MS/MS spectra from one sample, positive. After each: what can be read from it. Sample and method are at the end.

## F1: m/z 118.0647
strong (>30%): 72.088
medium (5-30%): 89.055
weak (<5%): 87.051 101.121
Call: Tentative composition C8H8N+. This scan alone may not settle the call. Much of the strong signal is not assigned to this ion. RT 8.8 min.

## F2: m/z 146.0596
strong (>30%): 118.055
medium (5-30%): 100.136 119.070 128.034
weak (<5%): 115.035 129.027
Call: Tentative composition C9H8NO+. This scan alone may not settle the call. Much of the strong signal is not assigned to this ion. RT 9.0 min.

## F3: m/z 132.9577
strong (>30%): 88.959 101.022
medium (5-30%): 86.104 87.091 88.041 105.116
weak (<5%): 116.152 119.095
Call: Reads as inorganic or metal-containing ion. This scan alone may not settle the call. Estimated probability 0.75. RT 9.1 min.

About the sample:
Mass spectrometer: LTQ Orbitrap Velos (Thermo Scientific)
Sample: run type: pooled QC
Dataset: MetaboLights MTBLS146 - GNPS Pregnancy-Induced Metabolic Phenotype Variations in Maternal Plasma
